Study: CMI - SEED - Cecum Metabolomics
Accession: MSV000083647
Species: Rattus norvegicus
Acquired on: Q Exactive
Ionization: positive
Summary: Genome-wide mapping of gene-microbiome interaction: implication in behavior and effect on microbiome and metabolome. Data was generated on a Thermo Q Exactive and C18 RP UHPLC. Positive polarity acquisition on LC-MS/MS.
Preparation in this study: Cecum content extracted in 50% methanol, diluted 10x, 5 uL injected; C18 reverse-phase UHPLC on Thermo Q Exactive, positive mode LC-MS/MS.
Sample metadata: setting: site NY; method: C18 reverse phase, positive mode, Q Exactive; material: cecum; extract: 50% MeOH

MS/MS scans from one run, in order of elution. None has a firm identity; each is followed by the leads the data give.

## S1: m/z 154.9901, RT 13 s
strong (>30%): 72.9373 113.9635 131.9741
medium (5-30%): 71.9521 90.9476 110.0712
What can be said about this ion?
Likely inorganic or metal-containing ion.

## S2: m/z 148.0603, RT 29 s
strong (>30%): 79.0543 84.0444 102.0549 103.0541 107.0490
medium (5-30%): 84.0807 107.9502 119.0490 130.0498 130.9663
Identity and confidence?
Composition C5H10NO4+; not identified further. Much of the strong signal is not assigned to this ion.

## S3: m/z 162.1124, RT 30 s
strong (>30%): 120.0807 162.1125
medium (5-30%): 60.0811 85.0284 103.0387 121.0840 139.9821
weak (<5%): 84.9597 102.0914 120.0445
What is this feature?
Composition C7H16NO3+; not identified further.

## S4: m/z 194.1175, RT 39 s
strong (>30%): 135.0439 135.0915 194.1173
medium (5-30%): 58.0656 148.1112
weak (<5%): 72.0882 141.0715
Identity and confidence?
C11H16NO2+; most likely C11H16NO2 as [M]+. No structure assigned.
Annotated peaks: 58.0656 C3H8N+ | 135.0439 C8H7O2+ | 148.1112 C10H14N+ | 194.1173 precursor
Structure candidates for C11H16NO2 [M]+, most likely first: (4-carboxyphenyl)methyl-trimethylazanium, C[N+](C)(C)Cc1ccc(C(=O)O)cc1, p=42% | (3-carboxyphenyl)methyl-trimethylazanium, C[N+](C)(C)Cc1cccc(C(=O)O)c1, p=4% | not listed, p=54%

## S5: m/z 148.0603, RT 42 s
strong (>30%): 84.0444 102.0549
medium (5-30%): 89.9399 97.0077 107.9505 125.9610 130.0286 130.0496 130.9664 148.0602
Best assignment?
[M+H]+ of C5H9NO4; best candidate, uncertain: glutamic acid, NC(CCC(=O)O)C(=O)O.
Annotated peaks: 84.0444 C4H6NO+ | 102.0549 C4H8NO2+ | 130.0496 C5H8NO3+ | 148.0602 precursor
Structure candidates for C5H9NO4 [M+H]+, most likely first: glutamic acid, NC(CCC(=O)O)C(=O)O, p=65% | not listed, p=35%

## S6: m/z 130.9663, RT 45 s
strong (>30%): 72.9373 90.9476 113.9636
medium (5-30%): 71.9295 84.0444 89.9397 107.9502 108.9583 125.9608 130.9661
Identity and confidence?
Likely inorganic or metal-containing ion.

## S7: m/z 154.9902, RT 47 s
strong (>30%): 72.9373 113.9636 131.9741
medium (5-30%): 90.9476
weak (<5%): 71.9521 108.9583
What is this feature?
Likely inorganic or metal-containing ion.

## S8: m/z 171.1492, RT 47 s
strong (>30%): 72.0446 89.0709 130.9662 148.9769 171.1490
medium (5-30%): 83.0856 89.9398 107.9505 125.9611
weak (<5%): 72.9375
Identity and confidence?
Ion formula probably C9H19N2O+. Much of the strong signal is not assigned to this ion.
